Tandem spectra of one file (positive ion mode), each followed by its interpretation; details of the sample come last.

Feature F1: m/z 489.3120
57.070 20 C4H9+
265.061 13
283.146 5 C15H24O3P+
321.124 29
377.187 45 C21H30O4P+ loss of C8H16
433.250 100 C25H38O4P+ loss of C4H8
Assignment: Likely formula C29H45O4P ([M+H]+, ion C29H46O4P+). Eluted at 6.2 min.
Possible structures for C29H45O4P [M+H]+ (probability): bis(2,4-ditert-butylphenyl) methyl phosphate, COP(=O)(Oc1ccc(C(C)(C)C)cc1C(C)(C)C)Oc1ccc(C(C)(C)C)cc1C(C)(C)C 25%; COP(O)Oc1c(-c2cc(C(C)(C)C)cc(C(C)(C)C)c2O)cc(C(C)(C)C)cc1C(C)(C)C 4%; none of these 71%

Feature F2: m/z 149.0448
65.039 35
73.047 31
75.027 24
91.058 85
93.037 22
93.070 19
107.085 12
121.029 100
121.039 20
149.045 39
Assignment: Unassigned. Eluted at 5.5 min.

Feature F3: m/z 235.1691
57.070 74 C4H9+ loss of C11H14O2
61.968 3
109.101 4 C8H13+ loss of C7H10O2
127.039 4
179.106 54 C11H15O2+ loss of C4H8
201.127 21 C14H17O+ loss of CH6O
219.137 8
223.002 7
235.169 100 C15H23O2+ precursor
Assignment: [M+H]+ of C15H22O2, probably 3,5-Ditert-butyl-4-hydroxybenzaldehyde, CC(C)(C)c1cc(C=O)cc(C(C)(C)C)c1O. Eluted at 5.3 min.
Possible structures for C15H22O2 [M+H]+ (probability): 3,5-Ditert-butyl-4-hydroxybenzaldehyde, CC(C)(C)c1cc(C=O)cc(C(C)(C)C)c1O 89%; 3,5-Di-tert-butylsalicylaldehyde, CC(C)(C)c1cc(C=O)c(O)c(C(C)(C)C)c1 6%; none of these 5%

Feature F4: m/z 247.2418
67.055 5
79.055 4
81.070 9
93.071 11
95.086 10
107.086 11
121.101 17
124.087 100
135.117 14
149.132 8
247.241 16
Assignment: Composition C18H31+; not identified further. Some main peaks are unassigned, so the spectrum may be mixed. Eluted at 6.0 min.

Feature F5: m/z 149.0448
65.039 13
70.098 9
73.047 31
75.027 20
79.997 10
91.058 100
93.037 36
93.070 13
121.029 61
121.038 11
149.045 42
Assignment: No annotation. Eluted at 5.4 min.

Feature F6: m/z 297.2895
55.055 12 C4H7+
57.070 11 C4H9+
69.070 16 C5H9+
70.066 11 C4H8N+
74.097 7 C4H12N+
83.086 10 C6H11+
84.081 7 C5H10N+
256.263 100 C16H34NO+ loss of C2H3N
281.056 6
283.030 8
Assignment: Tentative composition C18H37N2O+. This scan alone may not settle the call. Eluted at 6.2 min.

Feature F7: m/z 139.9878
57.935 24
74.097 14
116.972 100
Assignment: Likely inorganic or metal-containing ion. This scan alone may not settle the call. Eluted at 5.2 min.

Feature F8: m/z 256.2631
55.055 1 C4H7+
57.071 10 C4H9+ loss of C12H25NO
64.064 1
69.071 2 C5H9+ loss of C11H25NO
71.050 1 C4H7O+ loss of C12H27N
71.086 4 C5H11+ loss of C11H23NO
74.061 4 C3H8NO+ loss of C13H26
81.070 1 C6H9+ loss of C10H25NO
83.086 1 C6H11+ loss of C10H23NO
85.102 2 C6H13+ loss of C10H21NO
88.076 16 C4H10NO+ loss of C12H24
97.101 1 C7H13+ loss of C9H21NO
100.076 1 C5H10NO+ loss of C11H24
102.092 10 C5H12NO+ loss of C11H22
116.107 3 C6H14NO+ loss of C10H20
130.122 1 C7H16NO+ loss of C9H18
144.138 1 C8H18NO+ loss of C8H16
256.263 100 C16H34NO+ precursor
Assignment: [M+H]+ of C16H33NO; probably Palmitamide, CCCCCCCCCCCCCCCC(N)=O or a near isomer. Eluted at 6.0 min.
Possible structures for C16H33NO [M+H]+ (probability): Palmitamide, CCCCCCCCCCCCCCCC(N)=O 71%; none of these 29%

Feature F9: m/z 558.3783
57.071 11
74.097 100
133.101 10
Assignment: Ranked ion formulas (unconfirmed): C33H52NO6+ (76% of fragment height). If C33H52NO6+: fragment formulas: 133.101 C10H13+, 74.097 C4H12N+, 57.071 C4H9+. Eluted at 5.9 min.

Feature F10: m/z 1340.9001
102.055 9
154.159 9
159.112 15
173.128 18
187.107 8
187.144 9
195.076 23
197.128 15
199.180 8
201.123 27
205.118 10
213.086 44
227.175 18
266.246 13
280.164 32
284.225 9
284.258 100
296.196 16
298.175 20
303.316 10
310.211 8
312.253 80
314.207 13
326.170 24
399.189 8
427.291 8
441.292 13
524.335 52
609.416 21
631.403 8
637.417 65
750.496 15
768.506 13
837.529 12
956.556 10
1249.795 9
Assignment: Fragments with one fitting formula: 173.128 C8H17N2O2+, 154.159 C10H20N+, 102.055 C4H8NO2+. Eluted at 5.9 min.

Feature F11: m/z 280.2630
55.055 44 C4H7+
57.070 32 C4H9+
67.055 58 C5H7+
69.070 97 C5H9+
71.086 14 C5H11+
79.055 12 C6H7+
81.070 92 C6H9+ loss of C12H25NO
83.086 84 C6H11+ loss of C12H23NO
93.070 23 C7H9+ loss of C11H25NO
95.086 100 C7H11+ loss of C11H23NO
97.065 17 C6H9O+ loss of C12H25N
97.101 54 C7H13+ loss of C11H21NO
100.076 22 C5H10NO+ loss of C13H24
107.086 24 C8H11+ loss of C10H23NO
109.101 70 C8H13+ loss of C10H21NO
111.081 15 C7H11O+ loss of C11H23N
111.117 17 C8H15+ loss of C10H19NO
114.091 21 C6H12NO+ loss of C12H22
119.086 18 C9H11+ loss of C9H23NO
121.101 28 C9H13+ loss of C9H21NO
123.117 37 C9H15+ loss of C9H19NO
125.096 13 C8H13O+ loss of C10H21N
128.107 15 C7H14NO+ loss of C11H20
133.101 26 C10H13+ loss of C8H21NO
135.117 27 C10H15+ loss of C8H19NO
137.132 18 C10H17+ loss of C8H17NO
147.117 22 C11H15+ loss of C7H19NO
149.132 23 C11H17+ loss of C7H17NO
151.148 14 C11H19+ loss of C7H15NO
161.132 19
163.148 18 C12H19+ loss of C6H15NO
165.164 14 C12H21+ loss of C6H13NO
175.148 16
245.226 48 C18H29+ loss of H2O + NH3
263.236 64 C18H31O+ loss of NH3
280.263 50 C18H34NO+ precursor
Assignment: A weak lead: FA 18:2 amide, C18H33NO, [M+H]+. Eluted at 5.9 min.

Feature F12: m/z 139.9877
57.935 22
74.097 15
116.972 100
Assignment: Likely inorganic or metal-containing ion. Eluted at 5.3 min.

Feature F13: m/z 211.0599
86.097 5
95.086 5 C7H11+ loss of C3O5
109.029 4 C6H5O2+ loss of C4H6O3
151.039 11 C8H7O3+ loss of C2H4O2
175.038 8 C10H7O3+ loss of 2 H2O
193.049 100 C10H9O4+ loss of H2O
211.060 46 C10H11O5+ precursor
Assignment: [M+H]+ of C10H10O5, probably 2,4-diacetylphloroglucinol, CC(=O)c1c(O)cc(O)c(C(C)=O)c1O. Likely class: Organooxygen compounds. Eluted at 5.5 min.
Possible structures for C10H10O5 [M+H]+ (probability): 2,4-diacetylphloroglucinol, CC(=O)c1c(O)cc(O)c(C(C)=O)c1O 77%; none of these 23%

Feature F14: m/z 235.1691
57.070 36 C4H9+ loss of C11H14O2
70.086 4
162.977 4
179.106 35 C11H15O2+ loss of C4H8
235.169 100 C15H23O2+ precursor
Assignment: [M+H]+ of C15H22O2; a weak lead is 3,5-Ditert-butyl-4-hydroxybenzaldehyde, CC(C)(C)c1cc(C=O)cc(C(C)(C)C)c1O or something close to it. Eluted at 5.2 min.
Possible structures for C15H22O2 [M+H]+ (probability): 3,5-Ditert-butyl-4-hydroxybenzaldehyde, CC(C)(C)c1cc(C=O)cc(C(C)(C)C)c1O 48%; 3,5-Di-tert-butylsalicylaldehyde, CC(C)(C)c1cc(C=O)c(O)c(C(C)(C)C)c1 8%; none of these 44%

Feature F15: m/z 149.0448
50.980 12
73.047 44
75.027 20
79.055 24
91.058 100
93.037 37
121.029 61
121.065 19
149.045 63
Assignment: Fragments with one fitting formula: 79.055 C6H7+. Eluted at 5.3 min.

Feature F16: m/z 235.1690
57.071 38 C4H9+ loss of C11H14O2
81.070 8 C6H9+ loss of C9H14O2
108.099 4
120.062 4
133.101 5 C10H13+ loss of C5H10O2
149.131 4
179.106 39 C11H15O2+ loss of C4H8
224.903 7
235.169 100 C15H23O2+ precursor
Assignment: [M+H]+ of C15H22O2, probably 3,5-Ditert-butyl-4-hydroxybenzaldehyde, CC(C)(C)c1cc(C=O)cc(C(C)(C)C)c1O. Eluted at 5.4 min.
Possible structures for C15H22O2 [M+H]+ (probability): 3,5-Ditert-butyl-4-hydroxybenzaldehyde, CC(C)(C)c1cc(C=O)cc(C(C)(C)C)c1O 73%; 3,5-Di-tert-butylsalicylaldehyde, CC(C)(C)c1cc(C=O)c(O)c(C(C)(C)C)c1 6%; none of these 21%

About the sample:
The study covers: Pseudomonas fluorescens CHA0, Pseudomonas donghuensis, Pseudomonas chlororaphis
Acquired on: Q Exactive HF
Preparation in this study: Dichloromethane extraction of bacterial cultures; Q Exactive HF LC-MS/MS.
Extract: dichloromethane
Study: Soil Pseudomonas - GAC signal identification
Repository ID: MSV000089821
